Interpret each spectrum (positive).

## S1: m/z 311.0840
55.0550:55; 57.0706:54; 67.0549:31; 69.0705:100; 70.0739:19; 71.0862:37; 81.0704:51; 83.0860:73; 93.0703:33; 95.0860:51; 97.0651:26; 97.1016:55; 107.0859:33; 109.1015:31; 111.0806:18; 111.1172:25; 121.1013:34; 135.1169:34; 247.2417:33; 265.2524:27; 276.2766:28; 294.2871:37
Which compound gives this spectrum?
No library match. No confident formula. Small ions: 109.1015 C8H13+, 107.0859 C8H11+, 97.1016 C7H13+, 95.0860 C7H11+, 93.0703 C7H9+, 83.0860 C6H11+, 81.0704 C6H9+, 71.0862 C5H11+, 69.0705 C5H9+, 67.0549 C5H7+, 57.0706 C4H9+, 55.0550 C4H7+. Retention 518 s.

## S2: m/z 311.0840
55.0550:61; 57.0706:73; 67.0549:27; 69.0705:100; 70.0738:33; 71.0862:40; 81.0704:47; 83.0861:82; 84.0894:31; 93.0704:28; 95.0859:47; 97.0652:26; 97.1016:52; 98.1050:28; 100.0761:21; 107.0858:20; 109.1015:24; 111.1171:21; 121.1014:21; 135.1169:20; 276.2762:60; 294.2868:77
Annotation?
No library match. No confident formula. Small ions: 109.1015 C8H13+, 107.0858 C8H11+, 97.1016 C7H13+, 95.0859 C7H11+, 93.0704 C7H9+, 83.0861 C6H11+, 81.0704 C6H9+, 71.0862 C5H11+, 69.0705 C5H9+, 67.0549 C5H7+, 57.0706 C4H9+, 55.0550 C4H7+. Retention 516 s.

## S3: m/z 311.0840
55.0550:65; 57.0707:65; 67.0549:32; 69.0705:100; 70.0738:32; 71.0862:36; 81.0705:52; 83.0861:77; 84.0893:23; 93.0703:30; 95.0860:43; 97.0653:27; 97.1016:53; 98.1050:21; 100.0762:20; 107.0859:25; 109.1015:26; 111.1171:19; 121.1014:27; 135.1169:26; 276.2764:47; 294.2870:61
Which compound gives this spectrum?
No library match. No confident formula. Small ions: 109.1015 C8H13+, 107.0859 C8H11+, 97.1016 C7H13+, 95.0860 C7H11+, 93.0703 C7H9+, 83.0861 C6H11+, 81.0705 C6H9+, 71.0862 C5H11+, 69.0705 C5H9+, 67.0549 C5H7+, 57.0707 C4H9+, 55.0550 C4H7+. Retention 517 s.

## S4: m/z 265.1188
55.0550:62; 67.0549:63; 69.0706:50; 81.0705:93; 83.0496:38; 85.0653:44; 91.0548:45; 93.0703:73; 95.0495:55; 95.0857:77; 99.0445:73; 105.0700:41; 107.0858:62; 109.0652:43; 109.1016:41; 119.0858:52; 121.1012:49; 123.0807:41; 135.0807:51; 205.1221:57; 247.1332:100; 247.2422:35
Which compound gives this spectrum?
Composition C13H17N2O4+; not identified further. Likely class: Carboxylic acids and derivatives. This scan alone may not settle the call. Retention 516 s.
Peaks: m/z 55.0550 C4H7+; m/z 67.0549 C5H7+ (loss of C8H10N2O4); m/z 69.0706 C5H9+ (loss of C8H8N2O4); m/z 81.0705 C6H9+ (loss of C7H8N2O4); m/z 83.0496 C5H7O+ (loss of C8H10N2O3); m/z 85.0653 C5H9O+ (loss of C8H8N2O3); m/z 91.0548 C7H7+ (loss of C6H10N2O4); m/z 93.0703 C7H9+ (loss of C6H8N2O4); m/z 95.0495 C6H7O+ (loss of C7H10N2O3); m/z 95.0857 C7H11+ (loss of C6H6N2O4); m/z 99.0445 C5H7O2+ (loss of C8H10N2O2); m/z 105.0700 C8H9+ (loss of C5H8N2O4); m/z 107.0858 C8H11+ (loss of C5H6N2O4); m/z 109.0652 C7H9O+ (loss of C6H8N2O3); m/z 109.1016 C8H13+ (loss of C5H4N2O4); m/z 119.0858 C9H11+ (loss of C4H6N2O4); m/z 121.1012 C9H13+ (loss of C4H4N2O4); m/z 123.0807 C8H11O+ (loss of C5H6N2O3); m/z 135.0807 C9H11O+ (loss of C4H6N2O3)

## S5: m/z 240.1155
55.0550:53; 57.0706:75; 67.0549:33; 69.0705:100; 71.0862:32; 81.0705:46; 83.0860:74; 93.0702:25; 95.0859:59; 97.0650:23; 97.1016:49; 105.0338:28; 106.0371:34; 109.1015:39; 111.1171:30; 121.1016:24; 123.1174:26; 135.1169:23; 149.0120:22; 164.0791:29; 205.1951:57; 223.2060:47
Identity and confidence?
Tentative composition C13H19ClNO+. This scan alone may not settle the call. Retention 515 s.
Peaks: m/z 55.0550 C4H7+ (loss of C9H12ClNO); m/z 57.0706 C4H9+ (loss of C9H10ClNO); m/z 67.0549 C5H7+ (loss of C8H12ClNO); m/z 69.0705 C5H9+ (loss of C8H10ClNO); m/z 71.0862 C5H11+ (loss of C8H8ClNO); m/z 81.0705 C6H9+ (loss of C7H10ClNO); m/z 83.0860 C6H11+ (loss of C7H8ClNO); m/z 93.0702 C7H9+ (loss of C6H10ClNO); m/z 95.0859 C7H11+ (loss of C6H8ClNO); m/z 97.0650 C6H9O+ (loss of C7H10ClN); m/z 97.1016 C7H13+ (loss of C6H6ClNO); m/z 105.0338 C7H5O+ (loss of C6H14ClN); m/z 109.1015 C8H13+ (loss of C5H6ClNO); m/z 111.1171 C8H15+ (loss of C5H4ClNO); m/z 121.1016 C9H13+ (loss of C4H6ClNO); m/z 123.1174 C9H15+ (loss of C4H4ClNO); m/z 135.1169 C10H15+ (loss of C3H4ClNO)

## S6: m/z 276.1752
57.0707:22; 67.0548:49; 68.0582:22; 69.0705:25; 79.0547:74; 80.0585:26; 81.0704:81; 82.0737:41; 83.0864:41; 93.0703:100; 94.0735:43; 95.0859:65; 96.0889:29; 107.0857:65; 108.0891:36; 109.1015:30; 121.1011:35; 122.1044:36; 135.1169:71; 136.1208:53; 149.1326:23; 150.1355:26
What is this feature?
Composition C20H22N+; not identified further. This scan alone may not settle the call. Retention 515 s.
Peaks: m/z 57.0707 C4H9+; m/z 67.0548 C5H7+; m/z 69.0705 C5H9+; m/z 79.0547 C6H7+ (loss of C14H15N); m/z 81.0704 C6H9+ (loss of C14H13N); m/z 83.0864 C6H11+ (loss of C14H11N); m/z 93.0703 C7H9+ (loss of C13H13N); m/z 95.0859 C7H11+ (loss of C13H11N); m/z 107.0857 C8H11+ (loss of C12H11N); m/z 109.1015 C8H13+ (loss of C12H9N); m/z 121.1011 C9H13+ (loss of C11H9N); m/z 135.1169 C10H15+ (loss of C10H7N); m/z 149.1326 C11H17+ (loss of C9H5N)

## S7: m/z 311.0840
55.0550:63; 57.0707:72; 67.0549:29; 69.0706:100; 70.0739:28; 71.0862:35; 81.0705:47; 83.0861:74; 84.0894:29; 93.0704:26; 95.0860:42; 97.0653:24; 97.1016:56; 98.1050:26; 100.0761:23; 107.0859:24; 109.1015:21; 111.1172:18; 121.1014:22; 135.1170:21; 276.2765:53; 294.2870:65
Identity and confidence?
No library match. No confident formula. Small ions: 109.1015 C8H13+, 107.0859 C8H11+, 97.1016 C7H13+, 95.0860 C7H11+, 93.0704 C7H9+, 83.0861 C6H11+, 81.0705 C6H9+, 71.0862 C5H11+, 69.0706 C5H9+, 67.0549 C5H7+, 57.0707 C4H9+, 55.0550 C4H7+. Retention 517 s.

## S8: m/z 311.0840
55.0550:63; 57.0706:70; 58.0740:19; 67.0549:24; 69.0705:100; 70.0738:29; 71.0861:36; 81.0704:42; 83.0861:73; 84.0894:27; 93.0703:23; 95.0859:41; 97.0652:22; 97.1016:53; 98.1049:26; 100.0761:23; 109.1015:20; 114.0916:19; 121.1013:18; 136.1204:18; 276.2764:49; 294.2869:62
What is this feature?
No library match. No confident formula. Small ions: 109.1015 C8H13+, 97.1016 C7H13+, 95.0859 C7H11+, 93.0703 C7H9+, 83.0861 C6H11+, 81.0704 C6H9+, 71.0861 C5H11+, 69.0705 C5H9+, 67.0549 C5H7+, 57.0706 C4H9+, 55.0550 C4H7+. Retention 515 s.

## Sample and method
Source given for the study: chemicals
Instrument: Q Exactive Plus
Study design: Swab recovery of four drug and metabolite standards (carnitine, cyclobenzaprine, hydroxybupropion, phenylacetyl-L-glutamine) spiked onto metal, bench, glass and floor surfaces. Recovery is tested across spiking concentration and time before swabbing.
Sample: dose: 1 uM; setting: Glass surface; time: 45 min; material: phenylacetyl L-glutamine
Data set: Swabbing Project Massive Documents data
Tags: mass spectrometry, chemicals, swab, carnitine, Cyclobenzaprine, Hydroxybupropion
Accession: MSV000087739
